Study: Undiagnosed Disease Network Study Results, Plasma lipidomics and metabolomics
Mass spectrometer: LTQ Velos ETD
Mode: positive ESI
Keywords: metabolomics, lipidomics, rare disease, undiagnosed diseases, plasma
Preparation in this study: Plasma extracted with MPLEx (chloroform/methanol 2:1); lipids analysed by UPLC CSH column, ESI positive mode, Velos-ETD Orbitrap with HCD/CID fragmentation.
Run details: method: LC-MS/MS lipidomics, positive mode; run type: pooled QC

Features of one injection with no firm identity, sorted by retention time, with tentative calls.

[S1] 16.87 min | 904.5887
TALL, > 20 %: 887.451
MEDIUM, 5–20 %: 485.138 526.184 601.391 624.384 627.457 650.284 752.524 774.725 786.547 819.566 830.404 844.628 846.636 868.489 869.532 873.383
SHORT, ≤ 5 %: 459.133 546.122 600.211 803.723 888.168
Tentative composition C47H87NO13P+. Some main peaks are unassigned, so the spectrum may be mixed.

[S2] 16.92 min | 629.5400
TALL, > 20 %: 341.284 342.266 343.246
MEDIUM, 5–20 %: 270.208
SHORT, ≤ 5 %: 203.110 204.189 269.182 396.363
Tentative composition C41H71O4+. What was isolated is the M+2 isotope of that ion.

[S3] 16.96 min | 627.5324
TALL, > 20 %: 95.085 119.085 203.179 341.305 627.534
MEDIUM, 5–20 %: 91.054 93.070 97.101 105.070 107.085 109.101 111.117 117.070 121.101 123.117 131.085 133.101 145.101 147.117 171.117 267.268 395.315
Tentative composition C41H71O4+.
Peaks:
  91.054 = C7H7+
  93.070 = C7H9+
  95.085 = C7H11+
  97.101 = C7H13+
  105.070 = C8H9+
  107.085 = C8H11+
  109.101 = C8H13+
  111.117 = C8H15+
  117.070 = C9H9+
  119.085 = C9H11+
  121.101 = C9H13+
  123.117 = C9H15+
  131.085 = C10H11+
  133.101 = C10H13+
  145.101 = C11H13+
  147.117 = C11H15+
  171.117 = C13H15+
  203.179 = C15H23+
  267.268 = C18H35O+
  341.305 = C21H41O3+
  395.315 = C24H43O4+
  627.534 = C41H71O4+ (precursor)

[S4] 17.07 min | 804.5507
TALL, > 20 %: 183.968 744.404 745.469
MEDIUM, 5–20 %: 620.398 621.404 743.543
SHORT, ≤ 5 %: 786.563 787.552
Tentative composition C46H79NO8P+. A better scan would help confirm this. Some main peaks are unassigned, so the spectrum may be mixed.

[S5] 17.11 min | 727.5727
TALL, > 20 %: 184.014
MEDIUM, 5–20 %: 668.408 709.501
Tentative composition C41H80N2O6P+. A better scan would help confirm this.

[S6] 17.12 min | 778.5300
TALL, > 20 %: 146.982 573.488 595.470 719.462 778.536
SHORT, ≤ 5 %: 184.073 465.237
Tentative composition C42H78NNaO8P+. Class: Glycerophospholipids.
Peaks:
  146.982 = C2H5NaO4P+
  573.488 = C37H65O4+
  719.462 = C39H69NaO8P+ (loss of C3H9N)
  778.536 = C42H78NNaO8P+ (precursor)

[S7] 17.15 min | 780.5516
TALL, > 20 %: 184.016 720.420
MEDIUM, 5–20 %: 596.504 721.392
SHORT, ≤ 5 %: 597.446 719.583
Likely the lipid PC 36:5 (C44H78NO8P, [M+H]+).
Peaks:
  184.016 = C7H7NO3P+
  596.504 = C39H66NO3+

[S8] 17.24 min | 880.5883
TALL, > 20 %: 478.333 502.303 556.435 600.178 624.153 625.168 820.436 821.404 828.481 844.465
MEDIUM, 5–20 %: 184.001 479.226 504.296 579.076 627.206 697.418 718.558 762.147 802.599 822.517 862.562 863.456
Tentative composition C45H87NO13P+. Some main peaks are unassigned, so the spectrum may be mixed.

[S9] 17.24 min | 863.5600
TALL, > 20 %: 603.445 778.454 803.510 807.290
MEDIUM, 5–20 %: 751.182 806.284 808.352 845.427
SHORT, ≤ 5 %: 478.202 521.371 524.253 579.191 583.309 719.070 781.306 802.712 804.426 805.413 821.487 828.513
Tentative composition C45H84O13P+. A better scan would help confirm this. Some main peaks are unassigned, so the spectrum may be mixed.

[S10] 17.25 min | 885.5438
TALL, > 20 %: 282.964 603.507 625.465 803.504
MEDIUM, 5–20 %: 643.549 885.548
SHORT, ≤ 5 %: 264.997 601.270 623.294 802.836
Ion C45H83NaO13P+, likely [M+Na]+ of C45H83O13P; structure open. Class: Glycerophospholipids. A better scan would help confirm this.
Peaks:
  643.549 = C38H75O7+
  885.548 = C45H83NaO13P+ (precursor)

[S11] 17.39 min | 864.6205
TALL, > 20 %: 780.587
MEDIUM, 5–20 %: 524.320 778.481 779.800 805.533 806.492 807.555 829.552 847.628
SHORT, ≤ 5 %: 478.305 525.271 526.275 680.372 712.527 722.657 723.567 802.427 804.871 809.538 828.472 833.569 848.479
Tentative composition C46H90NO11S+. A better scan would help confirm this.

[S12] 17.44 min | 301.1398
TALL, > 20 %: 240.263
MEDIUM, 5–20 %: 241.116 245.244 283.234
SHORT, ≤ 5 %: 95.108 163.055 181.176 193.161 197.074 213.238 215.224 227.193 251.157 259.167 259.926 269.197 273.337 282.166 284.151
Ion formula C16H22NaO4+; adduct and structure open. This ion alone may not settle the call.

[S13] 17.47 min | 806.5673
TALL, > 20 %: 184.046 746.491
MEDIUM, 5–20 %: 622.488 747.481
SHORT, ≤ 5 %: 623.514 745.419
Tentative composition C46H81NO8P+. A better scan would help confirm this.

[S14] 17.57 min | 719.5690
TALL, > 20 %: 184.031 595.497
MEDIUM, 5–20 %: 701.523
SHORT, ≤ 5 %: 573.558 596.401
A weak lead: SM 34:1;O3, C39H79N2O7P, [M+H]+. A better scan would help confirm this.

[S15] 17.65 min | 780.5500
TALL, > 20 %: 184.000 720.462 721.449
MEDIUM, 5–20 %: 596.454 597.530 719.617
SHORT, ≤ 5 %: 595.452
Tentative composition C44H79NO8P+. A better scan would help confirm this. Some main peaks are unassigned, so the spectrum may be mixed.

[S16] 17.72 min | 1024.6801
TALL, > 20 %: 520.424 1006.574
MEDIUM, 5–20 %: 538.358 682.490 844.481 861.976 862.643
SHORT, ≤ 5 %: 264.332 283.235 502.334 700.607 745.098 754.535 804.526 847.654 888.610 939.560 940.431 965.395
Tentative composition C52H98NO18+. A better scan would help confirm this. Some main peaks are unassigned, so the spectrum may be mixed.

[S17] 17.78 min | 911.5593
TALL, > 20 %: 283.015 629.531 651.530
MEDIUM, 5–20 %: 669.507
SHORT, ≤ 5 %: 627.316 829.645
Likely the lipid PI 38:3 (C47H85O13P, [M+Na]+).
Peaks:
  629.531 = C44H69O2+

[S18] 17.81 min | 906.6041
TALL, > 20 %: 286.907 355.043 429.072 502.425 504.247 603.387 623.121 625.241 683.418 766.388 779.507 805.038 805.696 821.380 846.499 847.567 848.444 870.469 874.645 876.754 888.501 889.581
Tentative composition C47H89NO13P+. This ion alone may not settle the call.

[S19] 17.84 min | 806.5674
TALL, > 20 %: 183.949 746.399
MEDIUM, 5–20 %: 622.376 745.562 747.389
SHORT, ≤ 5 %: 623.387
Tentative composition C46H81NO8P+. A better scan would help confirm this. Some main peaks are unassigned, so the spectrum may be mixed.

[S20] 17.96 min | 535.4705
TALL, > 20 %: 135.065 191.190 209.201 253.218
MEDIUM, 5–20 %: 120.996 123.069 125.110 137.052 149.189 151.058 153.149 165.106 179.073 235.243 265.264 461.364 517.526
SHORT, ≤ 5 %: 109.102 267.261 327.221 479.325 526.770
Tentative composition C34H63O4+. A better scan would help confirm this.

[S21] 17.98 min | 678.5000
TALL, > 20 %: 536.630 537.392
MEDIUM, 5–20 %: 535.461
Tentative composition C44H69ClNO2+. A better scan would help confirm this. Some main peaks are unassigned, so the spectrum may be mixed.

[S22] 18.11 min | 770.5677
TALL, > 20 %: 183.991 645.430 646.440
Tentative composition C43H81NO8P+.
